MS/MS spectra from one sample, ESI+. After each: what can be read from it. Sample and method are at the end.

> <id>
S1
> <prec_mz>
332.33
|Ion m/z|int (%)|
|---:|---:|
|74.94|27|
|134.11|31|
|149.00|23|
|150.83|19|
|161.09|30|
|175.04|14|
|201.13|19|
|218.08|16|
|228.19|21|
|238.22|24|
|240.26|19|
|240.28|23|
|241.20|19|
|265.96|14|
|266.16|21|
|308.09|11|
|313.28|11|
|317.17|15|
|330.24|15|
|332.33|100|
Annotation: Ion formula probably C23H42N+. This scan alone may not settle the call. It comes off at 39.9 min.

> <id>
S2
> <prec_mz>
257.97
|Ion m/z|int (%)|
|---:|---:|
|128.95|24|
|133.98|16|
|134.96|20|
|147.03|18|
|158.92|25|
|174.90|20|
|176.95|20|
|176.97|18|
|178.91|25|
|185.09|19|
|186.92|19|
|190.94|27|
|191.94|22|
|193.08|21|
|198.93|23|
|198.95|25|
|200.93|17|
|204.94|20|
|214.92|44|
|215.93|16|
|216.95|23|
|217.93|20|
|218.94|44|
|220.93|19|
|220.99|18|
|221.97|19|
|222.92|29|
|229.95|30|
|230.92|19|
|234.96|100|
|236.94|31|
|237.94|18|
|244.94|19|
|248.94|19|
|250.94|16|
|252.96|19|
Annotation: Likely inorganic or metal-containing ion. Estimated probability 0.65. It comes off at 47.8 min.

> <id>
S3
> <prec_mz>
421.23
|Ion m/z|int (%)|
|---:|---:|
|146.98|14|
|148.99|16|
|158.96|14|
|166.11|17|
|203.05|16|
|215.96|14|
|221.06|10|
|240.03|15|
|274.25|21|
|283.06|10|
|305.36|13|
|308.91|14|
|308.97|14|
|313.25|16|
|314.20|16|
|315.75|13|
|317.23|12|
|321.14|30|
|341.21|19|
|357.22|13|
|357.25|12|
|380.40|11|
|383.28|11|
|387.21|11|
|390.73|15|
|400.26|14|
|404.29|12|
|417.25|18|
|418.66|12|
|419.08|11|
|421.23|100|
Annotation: Ion formula probably C18H39NaO7P+. This scan alone may not settle the call. It comes off at 36.5 min.

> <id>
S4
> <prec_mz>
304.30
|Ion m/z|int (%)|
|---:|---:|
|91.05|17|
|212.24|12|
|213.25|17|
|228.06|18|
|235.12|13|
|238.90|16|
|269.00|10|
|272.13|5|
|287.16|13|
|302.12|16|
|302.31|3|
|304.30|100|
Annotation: Ion formula probably C21H38N+. It comes off at 41.8 min.

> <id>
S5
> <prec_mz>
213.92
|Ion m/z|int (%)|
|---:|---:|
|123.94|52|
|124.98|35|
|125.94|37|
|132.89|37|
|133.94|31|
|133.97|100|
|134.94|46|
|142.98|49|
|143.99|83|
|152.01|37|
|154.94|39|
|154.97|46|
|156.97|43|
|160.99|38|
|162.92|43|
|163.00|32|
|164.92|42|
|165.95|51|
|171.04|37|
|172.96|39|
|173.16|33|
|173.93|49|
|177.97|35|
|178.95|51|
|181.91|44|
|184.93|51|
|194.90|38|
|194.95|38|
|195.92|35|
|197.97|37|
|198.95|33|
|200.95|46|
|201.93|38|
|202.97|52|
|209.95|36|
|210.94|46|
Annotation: Likely inorganic or metal-containing ion. Estimated probability 0.65. It comes off at 48.1 min.

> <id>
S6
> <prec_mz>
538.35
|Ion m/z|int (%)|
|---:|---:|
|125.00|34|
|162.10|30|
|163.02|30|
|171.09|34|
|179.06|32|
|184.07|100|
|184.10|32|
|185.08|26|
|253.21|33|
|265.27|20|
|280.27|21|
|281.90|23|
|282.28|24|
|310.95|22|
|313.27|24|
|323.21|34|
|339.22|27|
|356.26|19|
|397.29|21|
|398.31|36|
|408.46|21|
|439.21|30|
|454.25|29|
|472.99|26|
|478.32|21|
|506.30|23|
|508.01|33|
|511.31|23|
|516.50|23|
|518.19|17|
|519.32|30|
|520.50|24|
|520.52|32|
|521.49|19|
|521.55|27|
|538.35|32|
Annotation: A weak lead: LPC 18:1;O, C26H52NO8P, [M+H]+. It comes off at 35.9 min.

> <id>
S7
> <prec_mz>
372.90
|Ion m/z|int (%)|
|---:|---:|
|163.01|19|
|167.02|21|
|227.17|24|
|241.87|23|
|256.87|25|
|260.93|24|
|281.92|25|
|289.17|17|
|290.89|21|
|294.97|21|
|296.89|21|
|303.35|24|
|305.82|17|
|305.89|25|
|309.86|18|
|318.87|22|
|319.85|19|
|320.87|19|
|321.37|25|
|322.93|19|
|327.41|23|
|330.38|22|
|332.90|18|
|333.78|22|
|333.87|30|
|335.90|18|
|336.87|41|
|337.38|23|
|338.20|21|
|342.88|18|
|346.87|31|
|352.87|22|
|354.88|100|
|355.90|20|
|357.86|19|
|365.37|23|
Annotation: Likely inorganic or metal-containing ion. Estimated probability 0.65. It comes off at 48.5 min.

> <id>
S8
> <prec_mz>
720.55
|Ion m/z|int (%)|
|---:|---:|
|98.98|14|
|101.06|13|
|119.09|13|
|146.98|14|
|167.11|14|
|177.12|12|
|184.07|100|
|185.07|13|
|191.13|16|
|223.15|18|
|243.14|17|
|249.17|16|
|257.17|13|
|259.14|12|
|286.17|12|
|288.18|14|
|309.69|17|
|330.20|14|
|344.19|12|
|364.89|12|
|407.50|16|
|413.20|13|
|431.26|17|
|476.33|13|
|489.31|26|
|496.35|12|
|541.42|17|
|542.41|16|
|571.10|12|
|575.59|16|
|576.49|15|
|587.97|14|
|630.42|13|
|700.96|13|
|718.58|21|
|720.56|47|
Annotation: Likely the lipid PC 31:0 (C39H78NO8P, [M+H]+). It comes off at 45.4 min.

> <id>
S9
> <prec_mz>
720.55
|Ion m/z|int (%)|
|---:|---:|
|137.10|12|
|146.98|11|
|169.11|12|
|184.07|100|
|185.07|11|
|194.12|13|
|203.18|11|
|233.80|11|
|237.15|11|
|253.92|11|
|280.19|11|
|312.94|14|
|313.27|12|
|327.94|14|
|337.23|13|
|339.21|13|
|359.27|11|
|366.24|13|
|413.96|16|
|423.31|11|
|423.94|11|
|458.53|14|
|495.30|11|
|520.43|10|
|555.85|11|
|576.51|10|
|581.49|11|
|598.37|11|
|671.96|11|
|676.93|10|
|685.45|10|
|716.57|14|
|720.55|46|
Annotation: Likely the lipid PC 31:0 (C39H78NO8P, [M+H]+). Estimated probability 0.74. It comes off at 45.2 min.

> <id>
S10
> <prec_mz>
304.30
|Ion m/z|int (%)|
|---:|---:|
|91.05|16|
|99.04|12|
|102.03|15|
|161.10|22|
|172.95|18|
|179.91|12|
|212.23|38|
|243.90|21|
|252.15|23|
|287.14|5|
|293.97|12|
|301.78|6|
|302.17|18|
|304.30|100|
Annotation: Ion formula probably C21H38N+. It comes off at 37.8 min.

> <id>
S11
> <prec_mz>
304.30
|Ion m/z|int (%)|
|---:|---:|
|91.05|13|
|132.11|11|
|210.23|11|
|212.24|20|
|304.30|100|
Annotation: Ion formula probably C21H38N+. It comes off at 44.0 min.

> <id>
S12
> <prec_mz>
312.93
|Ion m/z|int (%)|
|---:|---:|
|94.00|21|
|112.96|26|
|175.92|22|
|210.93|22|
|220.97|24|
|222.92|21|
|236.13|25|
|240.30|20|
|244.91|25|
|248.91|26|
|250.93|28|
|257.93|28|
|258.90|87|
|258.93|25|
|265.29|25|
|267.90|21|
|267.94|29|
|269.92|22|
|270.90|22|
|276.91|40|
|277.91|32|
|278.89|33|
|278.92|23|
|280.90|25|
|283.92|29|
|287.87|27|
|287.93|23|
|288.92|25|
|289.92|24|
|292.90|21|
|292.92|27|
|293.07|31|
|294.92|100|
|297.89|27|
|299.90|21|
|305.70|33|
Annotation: Likely inorganic or metal-containing ion. Estimated probability 0.65. It comes off at 48.5 min.

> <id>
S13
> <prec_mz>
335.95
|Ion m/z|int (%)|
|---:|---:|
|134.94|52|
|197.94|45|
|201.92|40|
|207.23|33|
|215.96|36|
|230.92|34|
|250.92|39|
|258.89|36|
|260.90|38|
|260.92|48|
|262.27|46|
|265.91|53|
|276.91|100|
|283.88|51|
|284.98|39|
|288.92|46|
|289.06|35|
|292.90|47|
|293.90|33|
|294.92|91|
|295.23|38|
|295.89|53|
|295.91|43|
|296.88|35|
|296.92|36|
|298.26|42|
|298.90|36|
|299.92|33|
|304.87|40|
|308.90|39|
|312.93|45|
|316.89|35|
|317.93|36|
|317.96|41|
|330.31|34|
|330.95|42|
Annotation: Likely inorganic or metal-containing ion. Estimated probability 0.65. It comes off at 48.9 min.

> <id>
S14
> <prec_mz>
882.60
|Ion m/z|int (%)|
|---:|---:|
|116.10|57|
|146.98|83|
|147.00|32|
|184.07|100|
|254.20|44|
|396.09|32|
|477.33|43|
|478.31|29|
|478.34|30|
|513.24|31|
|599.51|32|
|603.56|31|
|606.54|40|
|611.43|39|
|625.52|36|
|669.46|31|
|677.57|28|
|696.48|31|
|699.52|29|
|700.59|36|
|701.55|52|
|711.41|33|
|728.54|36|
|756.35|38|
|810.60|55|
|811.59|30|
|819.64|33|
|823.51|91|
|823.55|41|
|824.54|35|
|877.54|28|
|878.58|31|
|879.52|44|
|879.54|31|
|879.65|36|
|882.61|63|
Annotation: Ion formula probably C52H85NO8P+. It comes off at 44.8 min.

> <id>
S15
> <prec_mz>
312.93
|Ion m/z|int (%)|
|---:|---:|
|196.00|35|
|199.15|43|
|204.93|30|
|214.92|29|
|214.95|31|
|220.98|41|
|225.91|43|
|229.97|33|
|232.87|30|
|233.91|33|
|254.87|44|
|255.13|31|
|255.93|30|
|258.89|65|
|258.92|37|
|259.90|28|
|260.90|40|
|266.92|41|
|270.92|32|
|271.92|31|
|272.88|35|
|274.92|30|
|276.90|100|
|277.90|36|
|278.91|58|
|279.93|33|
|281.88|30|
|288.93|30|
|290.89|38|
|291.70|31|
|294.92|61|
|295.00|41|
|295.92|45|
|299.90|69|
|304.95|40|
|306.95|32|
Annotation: Likely inorganic or metal-containing ion. Estimated probability 0.65. It comes off at 48.6 min.

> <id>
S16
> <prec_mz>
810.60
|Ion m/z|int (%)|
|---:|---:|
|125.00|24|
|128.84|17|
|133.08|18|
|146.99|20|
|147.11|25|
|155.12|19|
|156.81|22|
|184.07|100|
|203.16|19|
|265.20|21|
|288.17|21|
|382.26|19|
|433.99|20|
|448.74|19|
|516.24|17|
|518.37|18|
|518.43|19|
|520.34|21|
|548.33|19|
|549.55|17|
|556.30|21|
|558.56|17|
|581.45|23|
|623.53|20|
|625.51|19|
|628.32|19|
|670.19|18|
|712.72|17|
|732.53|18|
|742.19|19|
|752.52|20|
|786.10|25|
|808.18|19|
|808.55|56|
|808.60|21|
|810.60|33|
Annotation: A weak lead: PC 38:4, C46H84NO8P, [M+H]+. It comes off at 33.2 min.

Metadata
Source: Mus musculus
Acquired on: maXis
Material: brain
Study: Autism MIA mouse model 20140808
